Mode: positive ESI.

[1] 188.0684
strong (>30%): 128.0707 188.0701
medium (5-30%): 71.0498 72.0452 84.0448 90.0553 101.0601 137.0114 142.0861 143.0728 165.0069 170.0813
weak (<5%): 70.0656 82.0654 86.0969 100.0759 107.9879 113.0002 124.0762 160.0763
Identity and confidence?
Fragments with one fitting formula: 124.0762 C7H10NO+, 100.0759 C5H10NO+, 90.0553 C3H8NO2+, 84.0448 C4H6NO+, 82.0654 C5H8N+, 71.0498 C4H7O+, 70.0656 C4H8N+. Formula: undetermined. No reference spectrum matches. Retention time: 3.7 min.

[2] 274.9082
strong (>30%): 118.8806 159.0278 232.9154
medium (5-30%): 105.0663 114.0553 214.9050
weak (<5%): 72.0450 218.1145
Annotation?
Likely inorganic or metal-containing ion. Retention time: 3.9 min.

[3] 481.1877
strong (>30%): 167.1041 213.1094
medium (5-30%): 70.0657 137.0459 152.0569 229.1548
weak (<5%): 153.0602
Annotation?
Fragments with one fitting formula: 137.0459 C5H5N4O+, 70.0657 C4H8N+. Formula: undetermined. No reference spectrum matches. Retention time: 3.7 min.

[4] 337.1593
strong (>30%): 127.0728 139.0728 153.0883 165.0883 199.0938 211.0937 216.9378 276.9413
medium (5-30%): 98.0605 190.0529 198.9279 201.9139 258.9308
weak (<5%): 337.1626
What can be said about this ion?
Fragments with one fitting formula: 98.0605 C5H8NO+. Formula: undetermined. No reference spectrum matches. Retention time: 3.7 min.

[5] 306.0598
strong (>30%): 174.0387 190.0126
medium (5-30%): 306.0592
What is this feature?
Formula: undetermined. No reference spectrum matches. Retention time: 3.8 min.

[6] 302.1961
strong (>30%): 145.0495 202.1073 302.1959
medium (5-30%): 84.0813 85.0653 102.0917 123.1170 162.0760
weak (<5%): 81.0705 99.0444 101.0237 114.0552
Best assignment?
[M+H]+ of C15H27NO5, probably CC1(C)CC(O)CC(C)(C)N1CCOC(=O)CCC(=O)O. Retention time: 3.7 min.
Chance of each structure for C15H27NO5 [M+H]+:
- CC1(C)CC(O)CC(C)(C)N1CCOC(=O)CCC(=O)O (73%)
- none of these (27%)
Annotated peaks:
- 81.0705 C6H9+
- 84.0813 C5H10N+ tetrahydropyridinium (piperidine type)
- 85.0653 C5H9O+
- 99.0444 C5H7O2+
- 102.0917 C5H12NO+
- 123.1170 C9H15+
- 145.0495 C6H9O4+ from *CCOC(=O)CCC(=O)O
- 162.0760 C6H12NO4+
- 202.1073 C9H16NO4+
- 302.1959 C15H28NO5+ (precursor)

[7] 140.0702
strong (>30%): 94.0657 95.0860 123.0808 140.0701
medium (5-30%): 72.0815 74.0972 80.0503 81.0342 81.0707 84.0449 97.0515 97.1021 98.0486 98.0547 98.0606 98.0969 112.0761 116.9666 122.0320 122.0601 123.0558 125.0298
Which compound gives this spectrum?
Composition C7H10NO2+; not identified further. Retention time: 3.8 min.

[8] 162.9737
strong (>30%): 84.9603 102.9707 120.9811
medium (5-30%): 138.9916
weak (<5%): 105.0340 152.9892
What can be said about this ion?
Reads as calcium adduct ion (CaC3H7O3S+). Retention time: 3.9 min.

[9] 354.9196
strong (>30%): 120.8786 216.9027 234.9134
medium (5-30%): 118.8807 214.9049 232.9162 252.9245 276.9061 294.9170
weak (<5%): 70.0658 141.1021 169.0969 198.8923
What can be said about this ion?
Likely inorganic or metal-containing ion. Retention time: 4.1 min.

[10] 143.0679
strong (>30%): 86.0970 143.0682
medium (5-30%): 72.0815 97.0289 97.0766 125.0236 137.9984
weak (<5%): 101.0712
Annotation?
Fragments with one fitting formula: 97.0766 C5H9N2+, 97.0289 C5H5O2+. Formula: undetermined. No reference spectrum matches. Retention time: 3.6 min.

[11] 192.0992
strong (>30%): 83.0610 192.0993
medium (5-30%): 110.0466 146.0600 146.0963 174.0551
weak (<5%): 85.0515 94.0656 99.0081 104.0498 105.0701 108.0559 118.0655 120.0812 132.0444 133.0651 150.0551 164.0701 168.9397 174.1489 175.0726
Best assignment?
Tentative composition C7H10N7+. Retention time: 3.9 min.
Chance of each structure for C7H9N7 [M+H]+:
- 6-(2-methylimidazol-1-yl)-1,3,5-triazine-2,4-diamine, Cc1nccn1-c1nc(N)nc(N)n1 (14%)
- none of these (86%)
Annotated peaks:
- 83.0610 C4H7N2+
- 108.0559 C5H6N3+ loss of C2H4N4
- 192.0993 C7H10N7+ (precursor)

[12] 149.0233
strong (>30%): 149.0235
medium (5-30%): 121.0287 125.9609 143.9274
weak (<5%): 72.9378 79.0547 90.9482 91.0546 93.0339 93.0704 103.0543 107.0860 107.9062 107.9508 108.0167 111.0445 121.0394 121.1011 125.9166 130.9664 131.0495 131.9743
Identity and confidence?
Composition C8H5O3+; not identified further. Retention time: 3.5 min.

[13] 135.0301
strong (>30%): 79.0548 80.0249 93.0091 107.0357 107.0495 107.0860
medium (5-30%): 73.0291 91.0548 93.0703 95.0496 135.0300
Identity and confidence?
Mass differences fit CO to 107.0357. Fragments with one fitting formula: 107.0357 C4H3N4+, 80.0249 C3H2N3+. Formula: undetermined. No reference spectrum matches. Retention time: 3.7 min.

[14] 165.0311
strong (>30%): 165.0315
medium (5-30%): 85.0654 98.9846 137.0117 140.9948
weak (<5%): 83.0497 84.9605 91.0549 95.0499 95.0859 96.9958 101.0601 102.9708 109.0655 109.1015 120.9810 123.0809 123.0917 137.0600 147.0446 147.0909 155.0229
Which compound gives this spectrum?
Tentative composition C5H10O4P+. Retention time: 4.0 min.

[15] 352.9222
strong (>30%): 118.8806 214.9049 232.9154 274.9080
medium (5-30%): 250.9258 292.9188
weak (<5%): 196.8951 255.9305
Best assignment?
Likely inorganic or metal-containing ion. Retention time: 4.1 min.

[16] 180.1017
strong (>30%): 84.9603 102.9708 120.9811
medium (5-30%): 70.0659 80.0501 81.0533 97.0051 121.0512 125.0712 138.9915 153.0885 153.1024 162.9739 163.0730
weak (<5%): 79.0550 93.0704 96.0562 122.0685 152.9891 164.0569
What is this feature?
C10H14NO2+; most likely C10H13NO2 as [M+H]+. No structure assigned. Some main peaks are unassigned, so the spectrum may be mixed. Retention time: 3.8 min.

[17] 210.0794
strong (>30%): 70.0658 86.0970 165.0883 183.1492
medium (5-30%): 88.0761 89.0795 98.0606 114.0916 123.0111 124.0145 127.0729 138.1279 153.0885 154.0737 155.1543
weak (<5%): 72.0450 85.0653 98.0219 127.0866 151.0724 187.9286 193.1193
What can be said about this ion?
Tentative composition C7H16NO4S+. Retention time: 3.6 min.
Chance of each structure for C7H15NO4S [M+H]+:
- 3[N-Morpholino]propane sulfonic acid, O=S(=O)(O)CCCN1CCOCC1 (18%)
- none of these (82%)
Annotated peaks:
- 70.0658 C4H8N+
- 85.0653 C5H9O+
- 86.0970 C5H12N+
- 88.0761 C4H10NO+
- 98.0606 C5H8NO+
- 114.0916 C6H12NO+ loss of CH4O3S
- 123.0111 C3H7O3S+ loss of C4H9NO

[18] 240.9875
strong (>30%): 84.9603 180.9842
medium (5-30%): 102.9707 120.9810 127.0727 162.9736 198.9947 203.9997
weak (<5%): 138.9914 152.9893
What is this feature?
Likely inorganic or metal-containing ion. Retention time: 3.9 min.

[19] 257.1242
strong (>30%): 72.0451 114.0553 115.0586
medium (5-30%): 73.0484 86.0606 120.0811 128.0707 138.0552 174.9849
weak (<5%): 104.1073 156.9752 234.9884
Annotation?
Tentative composition C10H17N4O4+. Retention time: 3.8 min.
Annotated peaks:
- 72.0451 C3H6NO+
- 86.0606 C4H8NO+
- 104.1073 C5H14NO+
- 114.0553 C5H8NO2+
- 120.0811 C8H10N+
- 128.0707 C6H10NO2+
- 138.0552 C7H8NO2+

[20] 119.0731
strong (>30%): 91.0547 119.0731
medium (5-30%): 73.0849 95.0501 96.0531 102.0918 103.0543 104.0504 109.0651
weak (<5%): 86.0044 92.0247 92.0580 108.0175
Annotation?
Fragments with one fitting formula: 103.0543 C8H7+, 91.0547 C7H7+. Formula: undetermined. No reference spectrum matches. Retention time: 3.8 min.

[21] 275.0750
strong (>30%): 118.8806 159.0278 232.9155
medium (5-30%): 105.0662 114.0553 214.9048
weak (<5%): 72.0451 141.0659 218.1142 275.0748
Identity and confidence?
Tentatively Deoxyinosine, O=c1[nH]cnc2c1ncn2C1CC(O)C(CO)O1 or a related isomer (C10H12N4O4, [M+Na]+). Retention time: 3.9 min.
Chance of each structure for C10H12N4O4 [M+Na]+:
- Deoxyinosine, O=c1[nH]cnc2c1ncn2C1CC(O)C(CO)O1 (45%)
- none of these (55%)
Annotated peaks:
- 72.0451 C3H6NO+
- 105.0662 C3H9N2O2+
- 114.0553 C5H8NO2+
- 159.0278 C5H4N4NaO+
- 275.0748 C10H12N4NaO4+ (precursor)

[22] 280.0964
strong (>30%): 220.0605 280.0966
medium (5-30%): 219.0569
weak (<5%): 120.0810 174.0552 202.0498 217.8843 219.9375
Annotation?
Reads as calcium adduct ion (CaC11H18N3O3+). Retention time: 3.9 min.

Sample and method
The study covers: Fungi, Bacteria, Eukaryota
Preparation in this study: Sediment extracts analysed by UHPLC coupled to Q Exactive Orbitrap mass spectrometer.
Run details: method: UHPLC Q Exactive Orbitrap; material: ocean sediment
Title: Ocean Sediments
Keywords: Ocean sediments, marine metabolites
Repository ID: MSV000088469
